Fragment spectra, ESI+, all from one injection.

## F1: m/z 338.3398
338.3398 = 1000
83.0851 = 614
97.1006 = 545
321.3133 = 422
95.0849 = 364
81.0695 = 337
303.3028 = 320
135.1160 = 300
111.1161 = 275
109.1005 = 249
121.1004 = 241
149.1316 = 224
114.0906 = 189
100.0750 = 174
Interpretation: Ion C22H44NO+, likely [M+H]+ of C22H43NO; structure open. (p = 0.98). RT = 5.7 min.
Annotated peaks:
  81.0695 C6H9+
  83.0851 C6H11+
  95.0849 C7H11+
  97.1006 C7H13+
  100.0750 C5H10NO+
  109.1005 C8H13+
  111.1161 C8H15+
  114.0906 C6H12NO+
  121.1004 C9H13+
  135.1160 C10H15+
  149.1316 C11H17+
  303.3028 C22H39+
  321.3133 C22H41O+
  338.3398 C22H44NO+ (precursor)

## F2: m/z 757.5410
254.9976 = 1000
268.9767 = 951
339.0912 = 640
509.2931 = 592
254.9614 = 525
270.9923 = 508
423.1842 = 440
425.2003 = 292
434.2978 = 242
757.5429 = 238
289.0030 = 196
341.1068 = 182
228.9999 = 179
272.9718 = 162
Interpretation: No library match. No confident formula. RT = 5.7 min

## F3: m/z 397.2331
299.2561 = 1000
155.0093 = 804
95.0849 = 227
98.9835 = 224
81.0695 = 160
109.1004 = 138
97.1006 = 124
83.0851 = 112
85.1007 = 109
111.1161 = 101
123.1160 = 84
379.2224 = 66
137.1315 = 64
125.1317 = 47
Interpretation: Likely the lipid LPA 15:0 (C18H37O7P, [M+H]+). (p = 0.87). RT = 5.3 min.
Annotated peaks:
  81.0695 C6H9+
  83.0851 C6H11+
  85.1007 C6H13+
  95.0849 C7H11+
  97.1006 C7H13+
  98.9835 H4O4P+
  109.1004 C8H13+
  111.1161 C8H15+
  123.1160 C9H15+
  125.1317 C9H17+
  137.1315 C10H17+
  155.0093 C3H8O5P+
  299.2561 C18H35O3+
  379.2224 C18H36O6P+

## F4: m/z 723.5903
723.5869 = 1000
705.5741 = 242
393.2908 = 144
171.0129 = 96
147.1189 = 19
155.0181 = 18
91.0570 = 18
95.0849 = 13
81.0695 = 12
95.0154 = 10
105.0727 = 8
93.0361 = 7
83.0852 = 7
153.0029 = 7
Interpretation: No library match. No confident formula. Low-mass fragments fit 95.0849 C7H11+, 81.0695 C6H9+. RT = 5.5 min

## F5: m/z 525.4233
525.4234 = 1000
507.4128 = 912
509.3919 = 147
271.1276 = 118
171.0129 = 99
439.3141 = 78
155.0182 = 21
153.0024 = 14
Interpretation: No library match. Candidate ion formulas, none certain: C30H57N2O5+, score 0.87; C33H58NaO3+, score 0.10. The first would be C30H56N2O5 as [M+H]+. If C30H57N2O5+: main product ions: 509.3919 C29H53N2O5+, 507.4128 C30H55N2O4+, 439.3141 C24H43N2O5+, 271.1276 C12H19N2O5+. Mass differences fit H2O to 507.4128. RT = 5.7 min

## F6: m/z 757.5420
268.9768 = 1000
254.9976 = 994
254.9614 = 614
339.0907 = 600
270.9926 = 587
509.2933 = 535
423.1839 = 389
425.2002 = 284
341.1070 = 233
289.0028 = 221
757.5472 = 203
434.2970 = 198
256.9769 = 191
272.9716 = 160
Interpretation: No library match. No confident formula. RT = 5.8 min

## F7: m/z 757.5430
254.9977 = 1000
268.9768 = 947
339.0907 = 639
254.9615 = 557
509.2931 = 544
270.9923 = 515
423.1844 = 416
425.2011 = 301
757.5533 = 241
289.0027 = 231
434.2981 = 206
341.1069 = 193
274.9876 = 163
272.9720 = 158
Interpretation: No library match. No confident formula. RT = 5.7 min

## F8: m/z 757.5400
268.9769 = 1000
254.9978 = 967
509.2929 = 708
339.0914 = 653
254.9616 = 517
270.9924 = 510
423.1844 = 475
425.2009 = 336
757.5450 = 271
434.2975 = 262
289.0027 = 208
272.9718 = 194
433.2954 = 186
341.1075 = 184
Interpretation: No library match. No confident formula. RT = 5.9 min

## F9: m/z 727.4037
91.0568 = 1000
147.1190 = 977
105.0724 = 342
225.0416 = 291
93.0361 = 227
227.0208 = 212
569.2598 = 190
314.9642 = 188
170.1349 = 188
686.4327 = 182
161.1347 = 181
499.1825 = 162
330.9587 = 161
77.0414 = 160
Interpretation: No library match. No confident formula. RT = 5.7 min

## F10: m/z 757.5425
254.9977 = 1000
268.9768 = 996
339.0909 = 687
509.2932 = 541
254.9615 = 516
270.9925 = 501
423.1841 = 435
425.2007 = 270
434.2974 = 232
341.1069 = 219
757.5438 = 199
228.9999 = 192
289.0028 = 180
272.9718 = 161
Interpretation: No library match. No confident formula. RT = 5.9 min

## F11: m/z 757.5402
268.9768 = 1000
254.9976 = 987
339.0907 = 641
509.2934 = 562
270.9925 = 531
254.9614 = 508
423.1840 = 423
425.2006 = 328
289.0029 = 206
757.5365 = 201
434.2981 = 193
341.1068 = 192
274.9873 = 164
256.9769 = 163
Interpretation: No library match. No confident formula. RT = 5.9 min

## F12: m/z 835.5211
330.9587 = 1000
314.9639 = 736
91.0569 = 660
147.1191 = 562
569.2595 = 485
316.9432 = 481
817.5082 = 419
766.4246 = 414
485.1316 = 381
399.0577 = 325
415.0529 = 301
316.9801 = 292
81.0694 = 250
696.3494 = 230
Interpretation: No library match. No confident formula. Mass differences fit H2O to 817.5082. Low-mass fragments fit 81.0694 C6H9+. RT = 5.8 min

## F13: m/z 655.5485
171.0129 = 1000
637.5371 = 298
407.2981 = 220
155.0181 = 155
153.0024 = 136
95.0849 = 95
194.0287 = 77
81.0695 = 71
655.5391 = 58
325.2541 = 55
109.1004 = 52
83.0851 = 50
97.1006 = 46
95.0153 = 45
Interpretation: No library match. No confident formula. Mass differences fit H2O to 637.5371. Low-mass fragments fit 109.1004 C8H13+, 95.0849 C7H11+, 83.0851 C6H11+, 81.0695 C6H9+. RT = 5.9 min

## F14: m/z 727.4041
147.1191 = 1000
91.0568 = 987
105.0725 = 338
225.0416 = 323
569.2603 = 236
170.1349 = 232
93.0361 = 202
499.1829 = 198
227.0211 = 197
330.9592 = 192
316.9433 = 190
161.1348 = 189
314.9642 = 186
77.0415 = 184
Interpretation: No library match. No confident formula. RT = 5.9 min

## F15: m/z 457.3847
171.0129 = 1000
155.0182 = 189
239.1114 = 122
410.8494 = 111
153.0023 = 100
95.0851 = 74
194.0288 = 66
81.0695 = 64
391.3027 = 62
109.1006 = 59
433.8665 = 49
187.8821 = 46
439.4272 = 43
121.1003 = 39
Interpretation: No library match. No confident formula. Low-mass fragments fit 109.1006 C8H13+, 95.0851 C7H11+, 81.0695 C6H9+. RT = 5.7 min

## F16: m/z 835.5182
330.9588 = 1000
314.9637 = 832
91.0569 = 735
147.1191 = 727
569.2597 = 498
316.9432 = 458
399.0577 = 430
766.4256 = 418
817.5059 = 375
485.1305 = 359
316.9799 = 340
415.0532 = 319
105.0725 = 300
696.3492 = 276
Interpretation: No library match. No confident formula. Mass differences fit H2O to 817.5059. RT = 5.9 min

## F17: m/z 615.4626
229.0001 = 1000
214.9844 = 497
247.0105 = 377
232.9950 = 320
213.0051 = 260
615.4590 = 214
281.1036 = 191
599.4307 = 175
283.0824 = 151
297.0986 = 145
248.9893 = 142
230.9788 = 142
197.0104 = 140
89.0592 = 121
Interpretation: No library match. No confident formula. Low-mass fragments fit 89.0592 C4H9O2+. RT = 5.4 min

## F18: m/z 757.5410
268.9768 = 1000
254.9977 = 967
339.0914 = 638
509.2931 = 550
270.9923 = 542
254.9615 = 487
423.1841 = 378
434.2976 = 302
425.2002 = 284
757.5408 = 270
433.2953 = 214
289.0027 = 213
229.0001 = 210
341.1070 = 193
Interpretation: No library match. No confident formula. RT = 6.0 min

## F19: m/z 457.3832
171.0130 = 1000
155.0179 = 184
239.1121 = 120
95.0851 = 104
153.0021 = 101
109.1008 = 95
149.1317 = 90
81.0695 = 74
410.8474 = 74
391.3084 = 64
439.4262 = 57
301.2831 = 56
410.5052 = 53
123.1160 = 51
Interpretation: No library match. No confident formula. Low-mass fragments fit 149.1317 C11H17+, 123.1160 C9H15+, 109.1008 C8H13+, 95.0851 C7H11+, 81.0695 C6H9+. RT = 5.8 min

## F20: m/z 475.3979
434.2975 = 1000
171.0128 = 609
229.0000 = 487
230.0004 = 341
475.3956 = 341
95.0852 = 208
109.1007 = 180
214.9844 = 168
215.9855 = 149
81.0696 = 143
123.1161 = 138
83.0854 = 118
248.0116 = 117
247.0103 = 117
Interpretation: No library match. No confident formula. Low-mass fragments fit 123.1161 C9H15+, 109.1007 C8H13+, 95.0852 C7H11+, 83.0854 C6H11+, 81.0696 C6H9+. RT = 6.0 min

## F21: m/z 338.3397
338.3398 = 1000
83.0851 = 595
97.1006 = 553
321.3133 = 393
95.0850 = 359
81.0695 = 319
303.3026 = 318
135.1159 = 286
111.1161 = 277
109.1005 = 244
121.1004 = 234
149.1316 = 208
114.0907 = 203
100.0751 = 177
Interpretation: Ion C22H44NO+, likely [M+H]+ of C22H43NO; structure open. (p = 0.98). RT = 5.6 min.
Annotated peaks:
  81.0695 C6H9+
  83.0851 C6H11+
  95.0850 C7H11+
  97.1006 C7H13+
  100.0751 C5H10NO+
  109.1005 C8H13+
  111.1161 C8H15+
  114.0907 C6H12NO+
  121.1004 C9H13+
  135.1159 C10H15+
  149.1316 C11H17+
  303.3026 C22H39+
  321.3133 C22H41O+
  338.3398 C22H44NO+ (precursor)

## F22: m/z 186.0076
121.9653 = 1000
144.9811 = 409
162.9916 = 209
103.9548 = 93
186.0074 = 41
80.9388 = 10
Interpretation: Likely inorganic or metal-containing ion. (p = 0.80). RT = 5.9 min

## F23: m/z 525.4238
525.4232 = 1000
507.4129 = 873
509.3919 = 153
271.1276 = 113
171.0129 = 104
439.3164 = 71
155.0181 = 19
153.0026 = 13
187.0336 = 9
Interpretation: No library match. Candidate ion formulas, none certain: C33H58NaO3+, score 0.15. Mass differences fit H2O to 507.4129. RT = 5.9 min

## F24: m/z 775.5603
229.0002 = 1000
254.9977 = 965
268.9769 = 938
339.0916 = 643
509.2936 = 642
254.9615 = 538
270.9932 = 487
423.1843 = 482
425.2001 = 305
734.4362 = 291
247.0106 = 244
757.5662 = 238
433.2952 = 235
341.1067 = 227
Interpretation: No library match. No confident formula. RT = 6.0 min

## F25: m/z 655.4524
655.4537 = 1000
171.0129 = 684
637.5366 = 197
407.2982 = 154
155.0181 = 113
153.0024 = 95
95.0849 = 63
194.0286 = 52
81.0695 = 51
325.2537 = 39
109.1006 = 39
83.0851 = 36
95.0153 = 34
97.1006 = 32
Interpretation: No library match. No confident formula. Low-mass fragments fit 109.1006 C8H13+, 95.0849 C7H11+, 83.0851 C6H11+, 81.0695 C6H9+. RT = 5.8 min

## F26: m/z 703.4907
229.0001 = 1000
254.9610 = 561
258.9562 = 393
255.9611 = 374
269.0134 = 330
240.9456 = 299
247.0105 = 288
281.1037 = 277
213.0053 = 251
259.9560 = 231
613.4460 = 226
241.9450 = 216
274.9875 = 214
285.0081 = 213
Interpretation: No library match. No confident formula. RT = 6.0 min

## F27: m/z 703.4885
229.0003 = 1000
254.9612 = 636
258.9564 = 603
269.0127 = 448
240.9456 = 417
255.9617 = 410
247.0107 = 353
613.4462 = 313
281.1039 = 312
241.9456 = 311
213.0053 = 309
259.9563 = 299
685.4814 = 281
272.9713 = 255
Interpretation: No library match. No confident formula. RT = 6.0 min

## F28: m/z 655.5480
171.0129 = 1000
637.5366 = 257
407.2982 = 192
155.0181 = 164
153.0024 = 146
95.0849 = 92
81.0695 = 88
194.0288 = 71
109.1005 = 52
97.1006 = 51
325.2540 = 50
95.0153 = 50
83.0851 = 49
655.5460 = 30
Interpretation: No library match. No confident formula. Mass differences fit H2O to 637.5366. Low-mass fragments fit 109.1005 C8H13+, 97.1006 C7H13+, 95.0849 C7H11+, 81.0695 C6H9+. RT = 6.0 min

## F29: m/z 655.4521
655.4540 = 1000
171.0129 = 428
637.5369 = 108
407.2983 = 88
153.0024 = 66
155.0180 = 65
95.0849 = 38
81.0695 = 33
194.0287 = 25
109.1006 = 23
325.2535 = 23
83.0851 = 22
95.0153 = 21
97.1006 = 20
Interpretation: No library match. No confident formula. Low-mass fragments fit 109.1006 C8H13+, 95.0849 C7H11+, 83.0851 C6H11+, 81.0695 C6H9+. RT = 5.7 min

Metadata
Mass spectrometer: Q Exactive
Run type: blank
Dataset: Bacterized roots 3 (missing samples)
